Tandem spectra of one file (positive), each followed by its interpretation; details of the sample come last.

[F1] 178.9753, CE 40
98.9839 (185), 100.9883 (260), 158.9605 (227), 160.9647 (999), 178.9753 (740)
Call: Likely inorganic or metal-containing ion. Retention 14.1 min.

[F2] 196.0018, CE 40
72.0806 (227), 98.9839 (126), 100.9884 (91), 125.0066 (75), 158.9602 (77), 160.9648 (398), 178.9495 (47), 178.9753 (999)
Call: Likely inorganic or metal-containing ion. Retention 14.1 min.

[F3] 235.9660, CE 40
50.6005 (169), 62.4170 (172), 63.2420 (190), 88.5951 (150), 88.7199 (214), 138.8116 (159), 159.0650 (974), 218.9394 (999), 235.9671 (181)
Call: Likely inorganic or metal-containing ion. The spectrum may be mixed. Retention 14.1 min.

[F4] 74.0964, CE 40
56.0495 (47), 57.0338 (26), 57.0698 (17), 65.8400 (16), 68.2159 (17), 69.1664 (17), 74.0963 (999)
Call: Best ion formula, uncertain: C4H12N+. The spectrum may be mixed. Retention 14.0 min.

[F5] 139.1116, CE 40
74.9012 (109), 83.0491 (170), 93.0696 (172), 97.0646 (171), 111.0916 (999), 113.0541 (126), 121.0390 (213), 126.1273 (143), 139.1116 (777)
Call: Best ion formula, uncertain: C9H15O+. The spectrum may be mixed. Retention 14.0 min.

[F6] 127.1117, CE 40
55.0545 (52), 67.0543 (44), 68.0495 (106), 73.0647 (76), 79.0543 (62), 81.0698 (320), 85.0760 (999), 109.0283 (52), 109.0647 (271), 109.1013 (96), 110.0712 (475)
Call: Likely formula C8H14O ([M+H]+, ion C8H15O+). The spectrum may be mixed. Retention 14.0 min.

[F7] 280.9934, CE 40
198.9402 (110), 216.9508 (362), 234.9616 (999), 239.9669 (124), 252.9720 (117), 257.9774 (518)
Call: Likely inorganic or metal-containing ion. Retention 14.1 min.

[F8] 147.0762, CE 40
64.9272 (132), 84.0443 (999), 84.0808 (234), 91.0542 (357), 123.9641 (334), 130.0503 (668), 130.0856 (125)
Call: Precursor loses NH3 to 130.0503. Fragments with one fitting formula: 130.0503 C5H8NO3+, 84.0808 C5H10N+, 84.0443 C4H6NO+. Retention 14.1 min.

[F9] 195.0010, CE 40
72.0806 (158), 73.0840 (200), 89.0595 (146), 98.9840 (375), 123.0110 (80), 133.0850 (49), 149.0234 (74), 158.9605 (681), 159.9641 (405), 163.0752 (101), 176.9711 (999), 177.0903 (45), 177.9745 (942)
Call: The ion is CH10NO6P2+. The selected precursor is its M+1 isotope peak. The spectrum may be mixed. Retention 14.1 min.

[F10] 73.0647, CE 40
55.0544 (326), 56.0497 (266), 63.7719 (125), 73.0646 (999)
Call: Likely formula C4H8O ([M+H]+, ion C4H9O+). Retention 14.1 min.

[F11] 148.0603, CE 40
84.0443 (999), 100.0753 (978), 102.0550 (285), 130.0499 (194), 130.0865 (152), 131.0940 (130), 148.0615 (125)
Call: Likely glutamic acid, NC(CCC(=O)O)C(=O)O or a close isomer (C5H9NO4, [M+H]+). The spectrum may be mixed. Retention 14.1 min.
Ranked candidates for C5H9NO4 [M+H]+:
glutamic acid, NC(CCC(=O)O)C(=O)O (0.44)
none of these (0.56)
Annotated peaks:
148.0615 = C5H10NO4+ precursor
130.0499 = C5H8NO3+ (loss of H2O)
102.0550 = C4H8NO2+ (loss of CH2O2)
84.0443 = C4H6NO+ (loss of CH2O2 + H2O)

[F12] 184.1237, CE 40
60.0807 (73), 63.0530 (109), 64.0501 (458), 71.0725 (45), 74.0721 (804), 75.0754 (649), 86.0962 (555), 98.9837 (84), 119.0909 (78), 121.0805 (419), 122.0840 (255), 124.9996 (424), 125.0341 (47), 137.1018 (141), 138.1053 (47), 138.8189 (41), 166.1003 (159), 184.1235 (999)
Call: No annotation. The spectrum may be mixed. Retention 14.1 min.

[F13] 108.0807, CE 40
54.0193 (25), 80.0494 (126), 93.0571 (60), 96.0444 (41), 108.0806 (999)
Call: Likely formula C7H9N ([M+H]+, ion C7H10N+). Retention 14.0 min.
Ranked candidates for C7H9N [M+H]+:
3-ethylpyridine, CCc1cccnc1 (0.16)
2-ethylpyridine, CCc1ccccn1 (0.10)
4-Methylaniline, Cc1ccc(N)cc1 (0.05)
4-ethylpyridine, CCc1ccncc1 (0.04)
o-Toluidine, Cc1ccccc1N (0.03)
none of these (0.62)
Annotated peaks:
108.0806 = C7H10N+ precursor
93.0571 = C6H7N+•
80.0494 = C5H6N+ (loss of C2H4)

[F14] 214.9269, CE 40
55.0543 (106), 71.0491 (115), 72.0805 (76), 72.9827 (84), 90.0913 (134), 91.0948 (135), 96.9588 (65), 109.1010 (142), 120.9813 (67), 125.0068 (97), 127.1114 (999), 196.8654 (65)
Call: Best ion formula, uncertain: CH6KO6P2+. This ion alone may not settle the call. The spectrum may be mixed. Retention 14.1 min.

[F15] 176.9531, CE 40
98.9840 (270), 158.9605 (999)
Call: Likely inorganic or metal-containing ion. The spectrum may be mixed. Retention 14.1 min.

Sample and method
Acquired on: Thermo Q Exactive HF-X Orbitrap
Method: data-dependent MS/MS, positive mode
Run type: pooled QC
Sample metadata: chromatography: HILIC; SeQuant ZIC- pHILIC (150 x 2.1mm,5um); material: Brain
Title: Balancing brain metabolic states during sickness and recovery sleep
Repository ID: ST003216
